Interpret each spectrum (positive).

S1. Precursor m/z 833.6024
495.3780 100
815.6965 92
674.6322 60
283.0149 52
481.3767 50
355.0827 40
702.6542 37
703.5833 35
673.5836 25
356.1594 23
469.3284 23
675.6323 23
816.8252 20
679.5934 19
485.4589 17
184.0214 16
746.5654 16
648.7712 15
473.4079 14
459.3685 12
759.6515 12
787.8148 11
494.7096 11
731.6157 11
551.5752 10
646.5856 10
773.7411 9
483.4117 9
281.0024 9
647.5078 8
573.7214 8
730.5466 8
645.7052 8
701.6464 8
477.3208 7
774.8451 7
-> Best ion formula, uncertain: C44H86N2O10P+. Another ion of the same compound would help confirm this. It comes off at 49.8 min.
Assigned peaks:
- 679.5934: C41H80N2O3P+
- 674.6322: C40H84NO6+
- 551.5752: C37H75O2+
- 495.3780: C28H51N2O5+
- 459.3685: C26H51O6+

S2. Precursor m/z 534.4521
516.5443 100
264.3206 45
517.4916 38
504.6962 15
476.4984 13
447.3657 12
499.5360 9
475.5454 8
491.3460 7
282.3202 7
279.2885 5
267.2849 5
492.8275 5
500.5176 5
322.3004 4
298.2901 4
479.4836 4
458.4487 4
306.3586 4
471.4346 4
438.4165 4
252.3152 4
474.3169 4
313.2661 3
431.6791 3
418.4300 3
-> Best ion formula, uncertain: C33H60NO4+. A better scan would help confirm this. It comes off at 49.9 min.

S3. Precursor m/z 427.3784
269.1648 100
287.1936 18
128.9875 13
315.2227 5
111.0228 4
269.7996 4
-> Ion formula C26H51O4+; adduct and structure open. A better scan would help confirm this. Some main peaks are unassigned, so the spectrum may be mixed. It comes off at 49.9 min.

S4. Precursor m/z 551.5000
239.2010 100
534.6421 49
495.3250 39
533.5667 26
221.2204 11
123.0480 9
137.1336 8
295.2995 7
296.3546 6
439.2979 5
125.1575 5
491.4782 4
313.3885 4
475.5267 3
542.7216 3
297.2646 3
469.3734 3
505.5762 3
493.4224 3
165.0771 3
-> Ion formula C35H67O4+; adduct and structure open. A better scan would help confirm this. It comes off at 50.1 min.

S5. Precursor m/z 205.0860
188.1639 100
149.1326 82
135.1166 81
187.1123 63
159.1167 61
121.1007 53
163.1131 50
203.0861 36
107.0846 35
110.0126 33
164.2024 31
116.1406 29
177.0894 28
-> Best ion formula, uncertain: C12H13O3+. A better scan would help confirm this. It comes off at 50.2 min.

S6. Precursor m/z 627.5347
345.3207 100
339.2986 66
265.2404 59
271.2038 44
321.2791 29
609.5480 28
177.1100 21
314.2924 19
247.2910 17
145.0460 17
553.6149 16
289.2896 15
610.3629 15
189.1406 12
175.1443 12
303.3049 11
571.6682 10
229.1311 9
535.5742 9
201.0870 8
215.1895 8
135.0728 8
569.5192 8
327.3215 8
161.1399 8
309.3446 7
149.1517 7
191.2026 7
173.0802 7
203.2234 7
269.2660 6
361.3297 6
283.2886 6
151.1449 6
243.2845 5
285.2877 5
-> Ion formula C41H71O4+; adduct and structure open. A better scan would help confirm this. It comes off at 50.3 min.

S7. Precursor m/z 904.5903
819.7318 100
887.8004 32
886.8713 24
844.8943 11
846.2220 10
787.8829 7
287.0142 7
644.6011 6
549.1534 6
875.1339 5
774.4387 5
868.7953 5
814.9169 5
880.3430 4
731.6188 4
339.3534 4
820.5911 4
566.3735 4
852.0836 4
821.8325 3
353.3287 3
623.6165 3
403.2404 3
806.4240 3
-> Best ion formula, uncertain: C47H87NO13P+. It comes off at 50.4 min.

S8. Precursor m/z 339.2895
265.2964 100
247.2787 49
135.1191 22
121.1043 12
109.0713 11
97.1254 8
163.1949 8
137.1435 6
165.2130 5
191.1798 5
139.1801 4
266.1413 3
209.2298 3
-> Ion formula C21H39O3+; adduct and structure open. A better scan would help confirm this. Some main peaks are unassigned, so the spectrum may be mixed. It comes off at 50.4 min.

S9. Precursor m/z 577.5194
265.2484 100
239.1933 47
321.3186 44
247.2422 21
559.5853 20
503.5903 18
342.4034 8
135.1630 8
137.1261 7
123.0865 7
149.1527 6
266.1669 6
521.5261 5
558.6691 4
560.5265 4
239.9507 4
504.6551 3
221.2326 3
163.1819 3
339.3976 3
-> Best ion formula, uncertain: C37H69O4+. It comes off at 50.4 min.

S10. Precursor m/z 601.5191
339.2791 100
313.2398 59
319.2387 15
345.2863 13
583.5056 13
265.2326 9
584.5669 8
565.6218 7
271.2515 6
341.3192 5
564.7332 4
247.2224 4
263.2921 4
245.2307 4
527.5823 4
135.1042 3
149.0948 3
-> Ion formula C39H69O4+; adduct and structure open. A better scan would help confirm this. Some main peaks are unassigned, so the spectrum may be mixed. It comes off at 50.4 min.

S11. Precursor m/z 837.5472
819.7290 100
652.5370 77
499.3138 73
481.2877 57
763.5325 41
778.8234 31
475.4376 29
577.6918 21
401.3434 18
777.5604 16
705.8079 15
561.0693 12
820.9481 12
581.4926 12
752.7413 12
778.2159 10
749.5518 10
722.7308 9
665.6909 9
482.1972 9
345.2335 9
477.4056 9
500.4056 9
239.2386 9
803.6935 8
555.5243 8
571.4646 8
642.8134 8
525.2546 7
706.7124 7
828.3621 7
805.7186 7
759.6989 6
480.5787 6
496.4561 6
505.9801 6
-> Best ion formula, uncertain: C43H82O13P+. Another ion of the same compound would help confirm this. It comes off at 50.5 min.

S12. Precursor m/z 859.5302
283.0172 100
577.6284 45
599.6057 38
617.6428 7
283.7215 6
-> Likely formula C43H81O13P ([M+Na]+, ion C43H81NaO13P+). Likely class: Glycerophospholipids. It comes off at 50.6 min.

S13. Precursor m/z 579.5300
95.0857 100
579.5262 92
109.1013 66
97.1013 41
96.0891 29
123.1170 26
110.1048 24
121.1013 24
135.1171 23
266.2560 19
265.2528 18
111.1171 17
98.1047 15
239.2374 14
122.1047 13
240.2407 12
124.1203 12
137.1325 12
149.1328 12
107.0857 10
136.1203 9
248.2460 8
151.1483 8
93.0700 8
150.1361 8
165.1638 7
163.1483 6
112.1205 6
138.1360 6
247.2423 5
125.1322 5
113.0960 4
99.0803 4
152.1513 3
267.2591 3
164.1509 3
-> Small ions: 165.1638 C12H21+, 163.1483 C12H19+, 151.1483 C11H19+, 149.1328 C11H17+, 137.1325 C10H17+, 135.1171 C10H15+, 123.1170 C9H15+, 121.1013 C9H13+, 111.1171 C8H15+, 109.1013 C8H13+, 107.0857 C8H11+, 97.1013 C7H13+, 95.0857 C7H11+, 93.0700 C7H9+. It comes off at 50.7 min.

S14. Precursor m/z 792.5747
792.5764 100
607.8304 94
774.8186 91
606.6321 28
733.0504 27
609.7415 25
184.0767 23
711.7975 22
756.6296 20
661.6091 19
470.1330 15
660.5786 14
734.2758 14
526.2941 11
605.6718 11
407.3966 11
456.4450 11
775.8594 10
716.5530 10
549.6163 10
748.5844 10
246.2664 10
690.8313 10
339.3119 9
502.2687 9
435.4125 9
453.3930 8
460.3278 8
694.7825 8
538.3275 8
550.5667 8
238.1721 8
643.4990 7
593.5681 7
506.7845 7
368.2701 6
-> Best ion formula, uncertain: C42H83NO10P+. Some main peaks are unassigned, so the spectrum may be mixed. It comes off at 50.7 min.

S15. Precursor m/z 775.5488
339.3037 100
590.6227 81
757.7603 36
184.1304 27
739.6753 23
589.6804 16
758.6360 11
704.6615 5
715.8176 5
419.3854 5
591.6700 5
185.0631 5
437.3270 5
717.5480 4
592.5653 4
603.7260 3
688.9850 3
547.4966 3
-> Best ion formula, uncertain: C42H80O10P+. A better scan would help confirm this. Some main peaks are unassigned, so the spectrum may be mixed. It comes off at 50.8 min.

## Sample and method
Organism: Homo sapiens
MS platform: LTQ Orbitrap Velos
Treatment: icMERS-CoV infection
Method: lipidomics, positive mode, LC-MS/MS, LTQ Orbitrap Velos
Time: 12 h
Extract: MPLEx chloroform/methanol, lipid phase
Material: primary human airway epithelial cells
Data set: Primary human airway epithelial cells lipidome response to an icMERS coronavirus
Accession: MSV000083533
